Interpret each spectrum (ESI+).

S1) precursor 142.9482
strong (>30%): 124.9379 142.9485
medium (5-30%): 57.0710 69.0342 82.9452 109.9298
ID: Reads as inorganic or metal-containing ion. (p = 0.65). RT 0.4 min.

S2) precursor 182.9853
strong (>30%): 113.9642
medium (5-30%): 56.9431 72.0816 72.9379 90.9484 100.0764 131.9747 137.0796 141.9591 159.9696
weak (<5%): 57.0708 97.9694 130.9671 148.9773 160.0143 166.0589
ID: Reads as inorganic or metal-containing ion. (p = 0.80). RT 0.5 min.

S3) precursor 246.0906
strong (>30%): 60.0817 [C3H10N+ loss of C6H6N2O3S] 67.0425 125.0172 [C5H5N2S+ loss of C4H11NO3] 143.0278 [C5H7N2OS+ loss of C4H9NO2] 202.1015 [C8H16N3OS+ loss of CO2] 246.0910 [precursor]
medium (5-30%): 86.0969 [C5H12N+ loss of C4H4N2O3S] 98.0067 [C4H4NS+ loss of C5H12N2O3] 113.0351 [C4H5N2O2+ loss of C5H11NOS] 114.0385 [C5H8NS+ loss of C4H8N2O3] 184.0906 [C8H14N3S+ loss of CH2O3]
weak (<5%): 58.0661 72.0816 84.0451 84.0814 100.0759 118.0866 [C5H12NO2+ loss of C4H4N2OS] 126.0252 159.0226 199.9907
ID: Tentatively C[N+](C)(C)C(Cc1cnc(SO)[nH]1)C(=O)O or a related isomer (C9H16N3O3S, [M]+). Class: Carboxylic acids and derivatives. (p = 0.51). RT 0.4 min.
Candidates, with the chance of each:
  C[N+](C)(C)C(C(=O)[O-])C(O)c1c[nH]c(=S)[nH]1 as [M+H]+ 27%
  C[N+](C)(C)C(Cc1cnc(SO)[nH]1)C(=O)O as [M]+ 21%
  other 52%

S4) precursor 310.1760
strong (>30%): 70.0659 [C4H8N+] 213.1239 [C10H17N2O3+ loss of C5H7NO] 310.1767 [precursor]
medium (5-30%): 84.0454 [C4H6NO+] 98.0607 [C5H8NO+] 116.0711 [C5H10NO2+ loss of C10H14N2O2] 126.0556 [C6H8NO2+ loss of C9H16N2O2] 195.1130 [C10H15N2O2+ loss of C5H9NO2] 274.0921
weak (<5%): 53.9139 76.0221 78.0181 84.0814 86.0968 95.0862 121.0293 141.1047 167.0344 167.1181 172.9528 181.0440 268.8917 271.8317 292.0488
ID: Likely Pro-Pro-Pro, O=C(O)C1CCCN1C(=O)C1CCCN1C(=O)C1CCCN1 or a close isomer (C15H23N3O4, [M+H]+). (p = 0.78). RT 0.5 min.
Candidates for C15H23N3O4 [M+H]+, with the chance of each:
  Pro-Pro-Pro, O=C(O)C1CCCN1C(=O)C1CCCN1C(=O)C1CCCN1 78%
  other 22%

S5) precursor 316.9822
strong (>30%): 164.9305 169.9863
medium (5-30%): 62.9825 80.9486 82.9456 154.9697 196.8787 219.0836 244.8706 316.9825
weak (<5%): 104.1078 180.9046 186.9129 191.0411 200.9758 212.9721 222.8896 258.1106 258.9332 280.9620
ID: Reads as inorganic or metal-containing ion. (p = 0.80). RT 0.3 min.

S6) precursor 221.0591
strong (>30%): 185.0829 [C10H9N4+ loss of HCl] 186.0907 [C10H10N4+•] 221.0595 [precursor]
medium (5-30%): 67.0551 [C5H7+ loss of C5H3ClN4] 81.0706 [C6H9+ loss of C4HClN4] 84.9604 90.0379 90.0557 95.0863 104.1076 107.0610 [C6H7N2+ loss of C4H3ClN2] 108.0688 [C6H8N2+•] 130.0657 [C9H8N+ loss of CH2ClN3] 132.0446 [C6H4N4+•] 158.0608 175.0874 193.0035 195.9367 197.9527 215.9630
weak (<5%): 69.0706 105.0704 [C8H9+ loss of C2HClN4] 109.1018 119.0861 133.1012 157.0765 [C10H9N2+ loss of HClN2] 203.0818 213.9470
ID: C10H10ClN4+; most likely C10H9ClN4 as [M+H]+. No structure assigned. A better scan would help confirm this. (p = 0.74). RT 0.5 min.

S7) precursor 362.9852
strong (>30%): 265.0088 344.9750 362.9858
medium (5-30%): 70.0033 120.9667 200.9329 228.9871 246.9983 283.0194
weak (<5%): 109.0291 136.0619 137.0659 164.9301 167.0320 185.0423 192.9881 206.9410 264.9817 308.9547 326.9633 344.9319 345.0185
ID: C6H14NaO12P2+; most likely C6H14O12P2 as [M+Na]+. No structure assigned. RT 0.4 min.

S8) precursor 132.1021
strong (>30%): 86.0972 [C5H12N+ loss of CH2O2] 90.0557 [C3H8NO2+ loss of C3H6]
weak (<5%): 69.0707 [C5H9+ loss of CH5NO2] 86.0609 87.0563
ID: Tentatively Leucine, CC(C)CC(N)C(=O)O or a related isomer (C6H13NO2, [M+H]+). (p = 0.55). RT 0.3 min.
Candidates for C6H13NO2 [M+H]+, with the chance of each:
  Leucine, CC(C)CC(N)C(=O)O 55%
  Isoleucine, CCC(C)C(N)C(=O)O 6%
  other 39%

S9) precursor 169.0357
strong (>30%): 141.0411 [C4H5N4O2+ loss of CO] 169.0361 [precursor]
medium (5-30%): 67.0551 81.0706 95.0862 98.0355 [C3H4N3O+ loss of C2HNO2] 98.9848 123.0810 126.0303 [C4H4N3O2+ loss of HNCO] 150.9794 152.0094
weak (<5%): 57.0344 [C3H5O+ loss of C2N4O2] 70.0408 70.0659 71.0499 105.0706 107.0858 109.0654 109.1017 113.9642 122.9846 123.1175 133.1017 140.9951 151.0486 151.0756 152.0322 163.9777
ID: [M+H]+ of C5H4N4O3, probably Uric acid, O=c1[nH]c(=O)c2[nH]c(O)nc2[nH]1. (p = 0.81). RT 0.4 min.
Candidates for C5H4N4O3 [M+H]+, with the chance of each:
  Uric acid, O=c1[nH]c(=O)c2[nH]c(O)nc2[nH]1 81%
  2,4-dihydro-1H-pyrazolo[4,3-d]pyrimidine-3,5,7-trione, O=c1[nH]c(=O)c2[nH][nH]c(=O)c2[nH]1 4%
  3-hydroxy-7,9-dihydropurine-2,8-dione, O=c1[nH]c2cnc(=O)n(O)c2[nH]1 4%
  other 11%

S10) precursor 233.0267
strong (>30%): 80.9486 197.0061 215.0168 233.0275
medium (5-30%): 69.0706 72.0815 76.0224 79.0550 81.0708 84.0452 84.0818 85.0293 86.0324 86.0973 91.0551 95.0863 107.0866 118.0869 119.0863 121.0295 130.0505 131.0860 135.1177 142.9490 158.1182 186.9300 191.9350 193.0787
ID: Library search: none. No confident formula. Neutral losses: H2O to 215.0168, 2 H2O to 197.0061. By mass alone: 91.0551 C7H7+, 79.0550 C6H7+. RT 0.4 min.

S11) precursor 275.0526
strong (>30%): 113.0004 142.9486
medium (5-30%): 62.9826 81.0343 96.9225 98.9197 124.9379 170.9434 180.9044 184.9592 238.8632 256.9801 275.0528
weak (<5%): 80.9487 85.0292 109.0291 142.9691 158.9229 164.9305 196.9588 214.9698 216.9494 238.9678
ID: [M+H]+ of C7H15O9P; best candidate, uncertain: COP(=O)(O)OC1C(O)C(O)C(O)C(O)C1O. Some main peaks are unassigned, so the spectrum may be mixed. RT 0.3 min.

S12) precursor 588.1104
strong (>30%): 136.0622
medium (5-30%): 97.0291 [C5H5O2+] 348.0704 428.0375
weak (<5%): 232.0835 524.0583
ID: Likely CCOC1OC(COP(=O)(O)OP(=O)(O)OCC2OC(n3cnc4c(N)ncnc43)C(O)C2O)C(O)C1O or a close isomer (C17H27N5O14P2, [M+H]+). Class: Purine nucleotides. (p = 0.70). RT 0.4 min.
Candidates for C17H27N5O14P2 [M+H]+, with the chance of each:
  CCOC1OC(COP(=O)(O)OP(=O)(O)OCC2OC(n3cnc4c(N)ncnc43)C(O)C2O)C(O)C1O 70%
  other 30%

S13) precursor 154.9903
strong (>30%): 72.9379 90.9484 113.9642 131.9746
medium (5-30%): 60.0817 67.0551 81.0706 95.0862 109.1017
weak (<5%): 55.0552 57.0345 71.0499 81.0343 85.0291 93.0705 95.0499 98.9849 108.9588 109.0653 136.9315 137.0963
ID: Reads as inorganic or metal-containing ion. (p = 0.80). RT 0.5 min.

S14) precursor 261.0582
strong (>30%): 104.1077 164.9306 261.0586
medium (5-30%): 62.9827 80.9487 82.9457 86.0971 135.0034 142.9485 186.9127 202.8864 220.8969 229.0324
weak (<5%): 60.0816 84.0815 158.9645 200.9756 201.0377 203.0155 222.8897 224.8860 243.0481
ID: Tentative composition C8H14NaO8+. A better scan would help confirm this. Some main peaks are unassigned, so the spectrum may be mixed. RT 0.3 min.

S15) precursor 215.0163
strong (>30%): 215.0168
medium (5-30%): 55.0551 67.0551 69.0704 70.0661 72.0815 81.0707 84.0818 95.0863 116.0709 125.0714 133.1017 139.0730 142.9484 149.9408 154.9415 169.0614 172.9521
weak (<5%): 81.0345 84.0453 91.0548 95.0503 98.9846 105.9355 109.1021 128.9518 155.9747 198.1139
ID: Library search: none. No confident formula. RT 0.5 min.

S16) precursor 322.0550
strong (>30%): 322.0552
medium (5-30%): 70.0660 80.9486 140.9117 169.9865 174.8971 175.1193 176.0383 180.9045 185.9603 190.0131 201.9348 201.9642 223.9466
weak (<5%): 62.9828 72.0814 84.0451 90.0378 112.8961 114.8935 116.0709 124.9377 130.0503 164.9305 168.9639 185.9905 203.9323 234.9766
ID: Reads as inorganic or metal-containing ion. (p = 0.80). RT 0.3 min.

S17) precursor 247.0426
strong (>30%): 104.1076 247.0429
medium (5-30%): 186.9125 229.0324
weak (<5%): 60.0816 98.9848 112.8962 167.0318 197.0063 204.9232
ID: The ion is C7H12NaO8+. A better scan would help confirm this. RT 0.3 min.

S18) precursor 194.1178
strong (>30%): 135.0445 [C8H7O2+ loss of C3H9N] 188.9252 194.1180 [precursor]
medium (5-30%): 58.0660 [C3H8N+ loss of C8H8O2] 107.0497 [C7H7O+ loss of C4H9NO] 170.9145
weak (<5%): 170.9737
ID: Tentatively (4-carboxyphenyl)methyl-trimethylazanium, C[N+](C)(C)Cc1ccc(C(=O)O)cc1 or a related isomer (C11H16NO2, [M]+). Class: Benzene and substituted derivatives. (p = 0.51). RT 0.5 min.
Candidates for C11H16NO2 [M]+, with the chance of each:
  (4-carboxyphenyl)methyl-trimethylazanium, C[N+](C)(C)Cc1ccc(C(=O)O)cc1 46%
  (3-carboxyphenyl)methyl-trimethylazanium, C[N+](C)(C)Cc1cccc(C(=O)O)c1 3%
  other 51%

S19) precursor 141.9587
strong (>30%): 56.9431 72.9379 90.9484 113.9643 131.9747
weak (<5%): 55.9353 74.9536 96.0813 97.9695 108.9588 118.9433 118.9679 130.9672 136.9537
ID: Reads as inorganic or metal-containing ion. (p = 0.80). RT 0.5 min.

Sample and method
Sample origin: Mus musculus
MS platform: Q Exactive Plus
Treatment: uninfected control
Health: healthy
Extract: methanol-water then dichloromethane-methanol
Latitude and longitude as deposited: 35.19 N, 97.44 W
Material: lung tissue
Method: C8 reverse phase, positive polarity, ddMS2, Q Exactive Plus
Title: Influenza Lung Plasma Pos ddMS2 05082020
